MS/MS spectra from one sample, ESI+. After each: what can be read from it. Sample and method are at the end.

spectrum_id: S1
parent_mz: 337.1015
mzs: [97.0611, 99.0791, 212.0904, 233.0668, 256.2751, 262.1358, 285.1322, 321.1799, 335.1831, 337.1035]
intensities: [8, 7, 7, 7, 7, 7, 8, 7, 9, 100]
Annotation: Tentative composition C18H18NaO5+. Another ion of the same compound would help confirm this. Eluted at 252 s.

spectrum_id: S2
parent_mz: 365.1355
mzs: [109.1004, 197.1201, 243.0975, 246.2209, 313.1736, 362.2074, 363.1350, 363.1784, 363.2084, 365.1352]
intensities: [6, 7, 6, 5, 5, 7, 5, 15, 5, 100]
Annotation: Tentative composition C20H22NaO5+. Another ion of the same compound would help confirm this. Eluted at 209 s.

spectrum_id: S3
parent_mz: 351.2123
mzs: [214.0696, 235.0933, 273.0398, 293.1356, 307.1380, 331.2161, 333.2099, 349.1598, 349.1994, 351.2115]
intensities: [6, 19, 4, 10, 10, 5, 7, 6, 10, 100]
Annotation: Tentative composition C20H31O5+. A better scan would help confirm this. Eluted at 203 s.

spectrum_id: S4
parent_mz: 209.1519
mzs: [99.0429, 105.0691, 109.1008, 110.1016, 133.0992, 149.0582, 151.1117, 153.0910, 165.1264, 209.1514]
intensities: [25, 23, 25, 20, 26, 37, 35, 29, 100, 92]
assignment: ["C5H7O2+", "C8H9+", "C8H13+", null, "C10H13+ loss of C3H8O2", null, "C10H15O+ loss of C3H6O", "C9H13O2+ loss of C4H8", "C11H17O+ loss of C2H4O", "C13H21O2+ (precursor)"]
Annotation: Tentative composition C13H21O2+. Eluted at 206 s.

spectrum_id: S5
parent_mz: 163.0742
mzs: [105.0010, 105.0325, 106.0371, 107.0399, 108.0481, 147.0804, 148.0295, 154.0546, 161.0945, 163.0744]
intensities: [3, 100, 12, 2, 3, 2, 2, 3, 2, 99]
assignment: [null, "C7H5O+ loss of C3H6O", null, null, null, null, null, null, null, "C10H11O2+ (precursor)"]
Annotation: Tentative composition C10H11O2+. Eluted at 233 s.
Possible structures for C10H10O2 [M+H]+ (probability): Benzoylacetone, CC(=O)CC(=O)c1ccccc1 (0.14); Allyl benzoate, C=CCOC(=O)c1ccccc1 (0.09); cyclopropyl benzoate, O=C(OC1CC1)c1ccccc1 (0.03); other (0.74)

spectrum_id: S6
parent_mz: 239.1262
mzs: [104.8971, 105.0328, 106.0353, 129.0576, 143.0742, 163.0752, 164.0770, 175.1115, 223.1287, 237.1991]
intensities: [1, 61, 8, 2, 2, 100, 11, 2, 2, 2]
assignment: [null, "C7H5O+", null, null, null, "C10H11O2+ loss of C3H8O2", null, null, null, null]
Annotation: Ion C13H19O4+, likely [M+H]+ of C13H18O4; structure open. A better scan would help confirm this. Eluted at 234 s.
Possible structures for C13H18O4 [M+H]+ (probability): 1-(2-hydroxypropoxy)propan-2-yl benzoate, CC(O)COCC(C)OC(=O)c1ccccc1 (0.14); 1-(1-hydroxypropan-2-yloxy)propan-2-yl benzoate, CC(CO)OCC(C)OC(=O)c1ccccc1 (0.07); 2-(2-hydroxypropoxy)propyl benzoate, CC(O)COC(C)COC(=O)c1ccccc1 (0.06); 3-(3-hydroxypropoxy)propyl benzoate, O=C(OCCCOCCCO)c1ccccc1 (0.04); 2-(1-hydroxypropan-2-yloxy)propyl benzoate, CC(CO)OC(C)COC(=O)c1ccccc1 (0.03); other (0.66)

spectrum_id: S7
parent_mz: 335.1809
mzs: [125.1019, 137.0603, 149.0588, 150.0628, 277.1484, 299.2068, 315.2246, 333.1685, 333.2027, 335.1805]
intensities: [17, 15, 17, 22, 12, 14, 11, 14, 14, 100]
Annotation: Tentative composition C17H28NaO5+. Another ion of the same compound would help confirm this. Eluted at 229 s.

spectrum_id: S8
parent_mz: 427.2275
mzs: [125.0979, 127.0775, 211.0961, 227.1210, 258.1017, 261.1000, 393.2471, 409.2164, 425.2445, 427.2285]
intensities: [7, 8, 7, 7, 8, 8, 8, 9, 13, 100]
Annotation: Tentative composition C20H36NaO8+. Another ion of the same compound would help confirm this. Eluted at 245 s.

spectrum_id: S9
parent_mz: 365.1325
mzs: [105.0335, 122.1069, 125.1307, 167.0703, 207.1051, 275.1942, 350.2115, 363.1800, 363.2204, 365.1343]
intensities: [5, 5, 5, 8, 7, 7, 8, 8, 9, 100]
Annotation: Tentative composition C20H22NaO5+. Another ion of the same compound would help confirm this. Eluted at 247 s.

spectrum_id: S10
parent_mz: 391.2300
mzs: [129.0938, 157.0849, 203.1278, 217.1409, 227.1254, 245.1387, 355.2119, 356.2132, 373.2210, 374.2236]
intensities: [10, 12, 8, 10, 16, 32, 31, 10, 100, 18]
assignment: [null, "C8H13O3+", "C10H19O4+", "C11H21O4+", "C12H19O4+", "C12H21O5+", "C19H31O6+ loss of 2 H2O", null, "C19H33O7+ loss of H2O", null]
Annotation: Tentative composition C19H35O8+. Eluted at 233 s.

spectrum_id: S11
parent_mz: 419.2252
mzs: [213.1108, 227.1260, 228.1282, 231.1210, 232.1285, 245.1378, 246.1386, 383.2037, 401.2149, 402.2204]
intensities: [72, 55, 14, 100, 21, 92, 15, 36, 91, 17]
assignment: ["C11H17O4+", "C12H19O4+", null, "C11H19O5+", null, "C12H21O5+", null, "C20H31O7+ loss of 2 H2O", "C20H33O8+ loss of H2O", null]
Annotation: Tentative composition C20H35O9+. Eluted at 241 s.

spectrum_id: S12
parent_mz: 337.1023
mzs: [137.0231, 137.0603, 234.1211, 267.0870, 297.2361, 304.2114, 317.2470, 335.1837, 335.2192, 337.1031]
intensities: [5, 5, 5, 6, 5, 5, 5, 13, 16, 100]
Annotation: Tentative composition C18H18NaO5+. Another ion of the same compound would help confirm this. Eluted at 260 s.

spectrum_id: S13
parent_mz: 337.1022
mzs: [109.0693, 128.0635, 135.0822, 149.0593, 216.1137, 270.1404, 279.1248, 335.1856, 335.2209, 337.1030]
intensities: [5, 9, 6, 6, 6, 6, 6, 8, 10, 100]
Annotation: Tentative composition C18H18NaO5+. Another ion of the same compound would help confirm this. Eluted at 251 s.

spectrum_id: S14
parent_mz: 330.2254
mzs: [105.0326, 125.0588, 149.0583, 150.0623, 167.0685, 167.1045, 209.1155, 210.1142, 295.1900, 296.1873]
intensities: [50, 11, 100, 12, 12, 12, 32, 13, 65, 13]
assignment: ["C7H5O+", "C7H9O2+", "C9H9O2+", null, "C9H11O3+", "C10H15O2+", null, null, "C17H27O4+ loss of H2O + NH3", "C16H26NO4+ loss of CH6O"]
Annotation: Tentative composition C17H32NO5+. A better scan would help confirm this. Eluted at 229 s.

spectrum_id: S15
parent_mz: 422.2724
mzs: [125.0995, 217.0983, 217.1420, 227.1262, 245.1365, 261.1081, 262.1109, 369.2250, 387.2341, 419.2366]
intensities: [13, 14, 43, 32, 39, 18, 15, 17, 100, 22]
assignment: [null, "C17H13+", "C11H21O4+", "C12H19O4+", "C12H21O5+", null, null, "C20H33O6+ loss of 2 H2O + NH3", "C20H35O7+ loss of H2O + NH3", null]
Annotation: Tentative composition C20H40NO8+. Eluted at 246 s.

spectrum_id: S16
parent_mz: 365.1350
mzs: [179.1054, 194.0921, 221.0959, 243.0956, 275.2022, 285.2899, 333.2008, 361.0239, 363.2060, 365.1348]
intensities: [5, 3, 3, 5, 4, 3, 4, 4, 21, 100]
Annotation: Tentative composition C20H22NaO5+. Another ion of the same compound would help confirm this. Eluted at 260 s.

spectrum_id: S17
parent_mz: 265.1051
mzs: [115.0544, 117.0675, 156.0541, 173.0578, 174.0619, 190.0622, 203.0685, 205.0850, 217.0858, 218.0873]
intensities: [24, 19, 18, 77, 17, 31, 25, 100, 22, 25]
assignment: ["C9H7+", "C9H9+", null, "C11H9O2+ loss of C3H8O3", null, null, "C12H11O3+ loss of C2H6O2", "C12H13O3+ loss of C2H4O2", "C13H13O3+ loss of CH4O2", null]
Annotation: Tentative composition C14H17O5+. A better scan would help confirm this. Eluted at 215 s.

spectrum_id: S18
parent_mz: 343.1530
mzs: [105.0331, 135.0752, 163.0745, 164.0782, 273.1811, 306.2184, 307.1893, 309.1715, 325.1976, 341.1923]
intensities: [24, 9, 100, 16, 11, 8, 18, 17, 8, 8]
assignment: ["C7H5O+", null, "C10H11O2+", null, null, null, null, null, null, null]
Annotation: [M+H]+ of C20H22O5; probably Di(propylene glycol) dibenzoate, CC(COCC(C)OC(=O)c1ccccc1)OC(=O)c1ccccc1 or a near isomer. Eluted at 204 s.
Possible structures for C20H22O5 [M+H]+ (probability): Di(propylene glycol) dibenzoate, CC(COCC(C)OC(=O)c1ccccc1)OC(=O)c1ccccc1 (0.43); 2-(2-benzoyloxypropoxy)propyl benzoate, CC(COC(=O)c1ccccc1)OCC(C)OC(=O)c1ccccc1 (0.06); other (0.51)

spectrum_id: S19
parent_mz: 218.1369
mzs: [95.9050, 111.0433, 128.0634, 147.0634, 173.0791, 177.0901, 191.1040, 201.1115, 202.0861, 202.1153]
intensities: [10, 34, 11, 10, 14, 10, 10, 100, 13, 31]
assignment: [null, "C6H7O2+", null, "C6H11O4+ loss of C4H9N", "C8H13O4+ loss of C2H7N", null, null, "C10H17O4+ loss of NH3", null, null]
Annotation: Tentative composition C10H20NO4+. Eluted at 206 s.

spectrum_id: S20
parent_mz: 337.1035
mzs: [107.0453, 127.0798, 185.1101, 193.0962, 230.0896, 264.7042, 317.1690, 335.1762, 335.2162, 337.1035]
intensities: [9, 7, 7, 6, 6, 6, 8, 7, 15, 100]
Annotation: Tentative composition C18H18NaO5+. Another ion of the same compound would help confirm this. Eluted at 256 s.

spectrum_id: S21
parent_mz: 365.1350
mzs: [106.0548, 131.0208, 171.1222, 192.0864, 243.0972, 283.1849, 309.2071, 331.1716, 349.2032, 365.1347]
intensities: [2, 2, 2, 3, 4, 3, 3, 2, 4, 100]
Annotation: Tentative composition C20H22NaO5+. Another ion of the same compound would help confirm this. Eluted at 264 s.

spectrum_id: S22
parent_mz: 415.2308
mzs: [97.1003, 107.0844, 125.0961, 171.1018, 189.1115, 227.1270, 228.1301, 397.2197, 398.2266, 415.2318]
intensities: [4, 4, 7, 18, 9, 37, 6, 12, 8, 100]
assignment: ["C7H13+", "C8H11+", "C8H13O+", "C9H15O3+", "C9H17O4+", "C12H19O4+", null, "C21H33O7+ loss of H2O", null, "C21H35O8+ (precursor)"]
Annotation: Tentative composition C21H35O8+. Possibly formed in the source. Eluted at 258 s.

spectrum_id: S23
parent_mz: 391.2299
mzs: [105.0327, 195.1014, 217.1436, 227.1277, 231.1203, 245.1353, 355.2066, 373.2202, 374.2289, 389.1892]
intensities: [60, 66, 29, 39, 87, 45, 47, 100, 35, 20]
assignment: ["C7H5O+", "C11H15O3+", "C11H21O4+", "C12H19O4+", "C11H19O5+", "C12H21O5+", "C19H31O6+ loss of 2 H2O", "C19H33O7+ loss of H2O", null, null]
Annotation: Tentative composition C19H35O8+. Eluted at 230 s.

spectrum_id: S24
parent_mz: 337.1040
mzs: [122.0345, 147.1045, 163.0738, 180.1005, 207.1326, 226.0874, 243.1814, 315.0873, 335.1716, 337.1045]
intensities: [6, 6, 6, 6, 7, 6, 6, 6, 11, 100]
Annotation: Ion formula C18H18NaO5+; adduct and structure open. Another ion of the same compound would help confirm this. Eluted at 249 s.

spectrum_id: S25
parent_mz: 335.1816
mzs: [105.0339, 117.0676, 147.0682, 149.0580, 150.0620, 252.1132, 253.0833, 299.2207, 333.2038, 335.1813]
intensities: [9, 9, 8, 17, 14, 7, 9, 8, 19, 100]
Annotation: Tentative composition C17H28NaO5+. Another ion of the same compound would help confirm this. Eluted at 227 s.

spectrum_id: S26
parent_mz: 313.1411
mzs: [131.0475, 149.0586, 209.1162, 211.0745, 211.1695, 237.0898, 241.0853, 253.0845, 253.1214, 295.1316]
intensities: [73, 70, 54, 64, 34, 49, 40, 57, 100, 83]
assignment: ["C9H7O+", "C9H9O2+", "C12H17O3+", "C14H11O2+", null, "C16H13O2+ loss of C3H8O2", "C15H13O3+ loss of C4H8O", "C16H13O3+ loss of C3H8O", "C17H17O2+ loss of C2H4O2", "C19H19O3+ loss of H2O"]
Annotation: Ion C19H21O4+, likely [M+H]+ of C19H20O4; structure open. A better scan would help confirm this. Eluted at 227 s.

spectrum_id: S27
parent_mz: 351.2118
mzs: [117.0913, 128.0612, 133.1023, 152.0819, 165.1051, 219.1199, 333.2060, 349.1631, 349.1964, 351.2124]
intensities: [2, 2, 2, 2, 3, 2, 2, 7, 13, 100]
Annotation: Tentative composition C18H32NaO5+. Another ion of the same compound would help confirm this. Eluted at 222 s.

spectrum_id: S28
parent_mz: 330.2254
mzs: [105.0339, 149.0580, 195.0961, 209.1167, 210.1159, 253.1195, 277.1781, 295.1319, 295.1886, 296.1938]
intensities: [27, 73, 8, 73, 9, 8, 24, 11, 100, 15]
assignment: ["C7H5O+", "C9H9O2+", null, null, null, null, "C17H25O3+ loss of 2 H2O + NH3", null, "C17H27O4+ loss of H2O + NH3", null]
Annotation: Tentative composition C17H32NO5+. Eluted at 228 s.

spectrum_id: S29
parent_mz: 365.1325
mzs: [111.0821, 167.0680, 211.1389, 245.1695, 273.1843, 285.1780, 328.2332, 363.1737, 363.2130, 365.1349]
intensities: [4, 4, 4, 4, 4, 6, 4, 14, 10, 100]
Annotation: Tentative composition C20H22NaO5+. Another ion of the same compound would help confirm this. Eluted at 257 s.

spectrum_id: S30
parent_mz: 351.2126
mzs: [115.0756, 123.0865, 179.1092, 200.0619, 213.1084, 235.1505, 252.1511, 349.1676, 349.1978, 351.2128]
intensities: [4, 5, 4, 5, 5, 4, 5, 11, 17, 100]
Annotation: Tentative composition C18H32NaO5+. This spectrum alone may not be enough to confirm it. Eluted at 220 s.

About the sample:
Organism or sample type: Homo sapiens
Acquired on: maXis
Preparation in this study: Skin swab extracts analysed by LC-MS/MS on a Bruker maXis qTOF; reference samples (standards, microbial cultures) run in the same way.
Run details: material: skin swab
Study: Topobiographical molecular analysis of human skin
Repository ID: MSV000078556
